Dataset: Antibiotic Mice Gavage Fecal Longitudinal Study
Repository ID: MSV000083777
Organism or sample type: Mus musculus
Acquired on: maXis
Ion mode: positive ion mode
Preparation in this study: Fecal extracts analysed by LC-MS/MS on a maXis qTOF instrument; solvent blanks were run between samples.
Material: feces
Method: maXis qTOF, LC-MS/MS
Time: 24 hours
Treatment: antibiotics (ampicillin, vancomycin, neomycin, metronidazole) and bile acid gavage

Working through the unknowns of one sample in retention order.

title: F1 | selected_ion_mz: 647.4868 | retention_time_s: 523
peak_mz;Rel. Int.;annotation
645.4584;0.06;
365.3002;0.07;C21H42NaO3+
349.2298;0.04;
339.2486;0.05;
338.2448;0.15;C20H34O4+•
337.2323;1.00;C18H34NaO4+
337.1734;0.09;
333.2393;0.20;
311.0180;0.04;
300.2439;0.05;
293.1303;0.05;
269.0586;0.04;
256.0985;0.05;
145.1024;0.05;
135.1207;0.06;
Best ion formula, uncertain: C37H68NaO7+. This ion alone may not settle the call.

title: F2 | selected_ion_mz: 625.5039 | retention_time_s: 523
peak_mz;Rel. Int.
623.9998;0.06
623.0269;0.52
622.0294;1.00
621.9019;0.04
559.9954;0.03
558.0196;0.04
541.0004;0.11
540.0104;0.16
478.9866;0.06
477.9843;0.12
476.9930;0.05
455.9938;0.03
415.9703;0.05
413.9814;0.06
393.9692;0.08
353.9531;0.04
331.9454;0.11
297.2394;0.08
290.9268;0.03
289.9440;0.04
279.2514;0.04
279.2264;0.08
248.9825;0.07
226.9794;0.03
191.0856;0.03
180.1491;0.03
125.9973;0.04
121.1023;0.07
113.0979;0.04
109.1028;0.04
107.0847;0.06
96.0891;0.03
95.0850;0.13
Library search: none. No confident formula. Small ions: 107.0847 C8H11+, 95.0850 C7H11+.

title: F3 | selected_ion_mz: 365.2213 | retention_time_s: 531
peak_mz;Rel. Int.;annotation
322.1599;0.04;
266.1017;0.08;
265.0947;0.45;C16H13N2O2+
253.0861;0.08;
252.0847;0.37;
251.0815;1.00;C15H11N2O2+
251.0327;0.07;
238.0728;0.13;C14H10N2O2+•
237.0673;0.04;
235.0807;0.16;
235.0550;0.03;
226.0925;0.03;
225.0780;0.04;
223.0869;0.09;C14H11N2O+
223.0632;0.07;
221.0700;0.04;
209.0647;0.10;
208.0779;0.09;
Likely formula C23H28N2O2 ([M+H]+, ion C23H29N2O2+). This scan alone may not settle the call.

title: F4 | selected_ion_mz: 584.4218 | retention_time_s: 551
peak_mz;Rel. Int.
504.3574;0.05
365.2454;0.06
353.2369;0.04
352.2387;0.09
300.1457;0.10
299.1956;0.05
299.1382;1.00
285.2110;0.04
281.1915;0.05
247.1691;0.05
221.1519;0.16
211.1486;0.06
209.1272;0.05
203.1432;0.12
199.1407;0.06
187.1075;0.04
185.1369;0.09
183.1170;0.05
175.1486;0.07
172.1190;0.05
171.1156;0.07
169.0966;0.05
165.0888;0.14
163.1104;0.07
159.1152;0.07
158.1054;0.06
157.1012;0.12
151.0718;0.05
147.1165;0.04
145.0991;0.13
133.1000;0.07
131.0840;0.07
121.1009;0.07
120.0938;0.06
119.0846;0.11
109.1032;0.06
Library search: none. No confident formula. Small ions: 171.1156 C13H15+, 157.1012 C12H13+, 133.1000 C10H13+, 121.1009 C9H13+, 119.0846 C9H11+.

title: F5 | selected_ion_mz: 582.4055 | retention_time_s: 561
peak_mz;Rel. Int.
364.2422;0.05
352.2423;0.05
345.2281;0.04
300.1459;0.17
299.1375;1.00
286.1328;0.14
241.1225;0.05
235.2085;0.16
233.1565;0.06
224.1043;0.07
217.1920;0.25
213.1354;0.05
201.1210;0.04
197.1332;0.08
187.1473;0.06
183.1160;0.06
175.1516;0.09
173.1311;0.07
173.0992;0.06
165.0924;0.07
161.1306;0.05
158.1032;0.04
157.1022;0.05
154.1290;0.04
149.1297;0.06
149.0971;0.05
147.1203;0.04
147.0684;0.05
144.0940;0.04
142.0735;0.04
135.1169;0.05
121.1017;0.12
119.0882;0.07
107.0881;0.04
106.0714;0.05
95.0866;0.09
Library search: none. No confident formula. Small ions: 135.1169 C10H15+, 121.1017 C9H13+.

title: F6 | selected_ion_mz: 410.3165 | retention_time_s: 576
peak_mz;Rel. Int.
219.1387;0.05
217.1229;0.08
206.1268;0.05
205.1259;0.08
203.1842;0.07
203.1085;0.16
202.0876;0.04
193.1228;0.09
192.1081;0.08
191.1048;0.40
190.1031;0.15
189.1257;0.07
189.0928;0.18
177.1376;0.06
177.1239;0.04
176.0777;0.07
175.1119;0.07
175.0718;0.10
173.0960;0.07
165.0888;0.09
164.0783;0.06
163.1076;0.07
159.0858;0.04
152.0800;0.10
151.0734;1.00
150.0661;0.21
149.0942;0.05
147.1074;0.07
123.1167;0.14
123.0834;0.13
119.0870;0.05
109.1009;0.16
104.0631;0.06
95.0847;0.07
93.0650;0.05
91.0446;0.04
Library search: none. No confident formula. Small ions: 123.1167 C9H15+, 109.1009 C8H13+, 95.0847 C7H11+.

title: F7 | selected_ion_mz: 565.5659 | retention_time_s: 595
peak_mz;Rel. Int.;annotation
410.0913;0.05;
328.3394;0.04;
327.3385;0.07;
311.3112;0.21;
310.3091;1.00;C20H40NO+
310.2614;0.05;
309.3307;0.11;
300.3049;0.06;
299.3039;0.08;C18H39N2O+
283.2789;0.24;
282.2780;0.97;C18H36NO+
282.2325;0.05;
281.2922;0.25;C18H37N2+
224.1109;0.05;
208.9171;0.05;
191.1065;0.04;
145.1001;0.05;C11H13+
[M+H]+ of C36H72N2O2; probably N-[2-(hexadecanoylamino)ethyl]octadecanamide, CCCCCCCCCCCCCCCCCC(=O)NCCNC(=O)CCCCCCCCCCCCCCC or a near isomer.
Structure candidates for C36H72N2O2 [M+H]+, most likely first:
- N-[2-(hexadecanoylamino)ethyl]octadecanamide, CCCCCCCCCCCCCCCCCC(=O)NCCNC(=O)CCCCCCCCCCCCCCC (0.73)
- not listed (0.27)

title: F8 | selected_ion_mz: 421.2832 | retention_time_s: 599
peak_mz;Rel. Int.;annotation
350.2000;0.09;
322.1656;0.05;
321.1604;0.21;C20H21N2O2+
309.1548;0.06;
308.1529;0.05;
264.0914;0.03;
261.0772;0.05;
252.0843;0.20;
251.0798;1.00;C15H11N2O2+
Likely formula C27H36N2O2 ([M+H]+, ion C27H37N2O2+). This scan alone may not settle the call.
Structure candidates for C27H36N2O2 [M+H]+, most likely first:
- 1-(2-ethylhexylamino)-4-(pentylamino)anthracene-9,10-dione, CCCCCNc1ccc(NCC(CC)CCCC)c2c1C(=O)c1ccccc1C2=O (0.09)
- CCCCCCCCNc1ccc(NCCCCC)c2c1C(=O)c1ccccc1C2=O (in silico) (0.07)
- not listed (0.84)

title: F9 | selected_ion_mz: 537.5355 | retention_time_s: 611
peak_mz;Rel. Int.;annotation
299.3054;0.10;C18H39N2O+
283.2806;0.17;
282.2784;1.00;C18H36NO+
281.2921;0.15;C18H37N2+
Tentatively N-[2-(hexadecanoylamino)ethyl]hexadecanamide, CCCCCCCCCCCCCCCC(=O)NCCNC(=O)CCCCCCCCCCCCCCC or a related isomer (C34H68N2O2, [M+H]+). Likely class: Fatty Acyls.
Structure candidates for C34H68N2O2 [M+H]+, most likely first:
- N-[2-(hexadecanoylamino)ethyl]hexadecanamide, CCCCCCCCCCCCCCCC(=O)NCCNC(=O)CCCCCCCCCCCCCCC (0.68)
- not listed (0.32)

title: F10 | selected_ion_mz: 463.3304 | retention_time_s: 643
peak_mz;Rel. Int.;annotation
463.3304;0.04;C30H43N2O2+ (precursor)
364.2104;0.06;
363.2103;0.15;
351.2048;0.14;C22H27N2O2+
350.2019;0.14;
322.1692;0.05;
264.0914;0.04;
253.0927;0.03;
252.0855;0.18;
251.0810;1.00;C15H11N2O2+
240.0829;0.05;
239.0807;0.19;C14H11N2O2+
238.0724;0.04;
Tentatively 1,4-bis(octylamino)anthracene-9,10-dione, CCCCCCCCNc1ccc(NCCCCCCCC)c2c1C(=O)c1ccccc1C2=O or a related isomer (C30H42N2O2, [M+H]+).
Structure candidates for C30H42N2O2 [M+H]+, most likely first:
- 1,4-bis(2-ethylhexylamino)anthracene-9,10-dione, CCCCC(CC)CNc1ccc(NCC(CC)CCCC)c2c1C(=O)c1ccccc1C2=O (0.30)
- 1,4-bis(octylamino)anthracene-9,10-dione, CCCCCCCCNc1ccc(NCCCCCCCC)c2c1C(=O)c1ccccc1C2=O (0.15)
- not listed (0.55)

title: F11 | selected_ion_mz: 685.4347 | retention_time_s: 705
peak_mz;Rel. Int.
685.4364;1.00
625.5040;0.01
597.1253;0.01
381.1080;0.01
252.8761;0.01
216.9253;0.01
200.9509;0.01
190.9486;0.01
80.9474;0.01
Best ion formula, uncertain: C42H63NaO4P+. This ion alone may not settle the call.

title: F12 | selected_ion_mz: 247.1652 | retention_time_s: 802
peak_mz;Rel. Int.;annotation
209.8541;0.05;
189.1201;0.06;
172.1000;0.05;
165.1136;0.15;C8H13N4+ (C4H6N2 lost)
148.0853;0.25;C8H10N3+ (C4H9N3 lost)
124.0858;1.00;C6H10N3+
107.0578;0.11;
Best ion formula, uncertain: C12H19N6+.

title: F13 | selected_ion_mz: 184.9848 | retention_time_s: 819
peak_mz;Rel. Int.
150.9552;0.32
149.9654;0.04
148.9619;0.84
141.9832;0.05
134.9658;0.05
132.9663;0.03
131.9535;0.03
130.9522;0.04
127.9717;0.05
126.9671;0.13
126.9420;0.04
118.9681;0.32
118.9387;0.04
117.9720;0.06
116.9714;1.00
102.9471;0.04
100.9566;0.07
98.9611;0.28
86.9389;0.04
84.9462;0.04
Reads as inorganic or metal-containing ion.
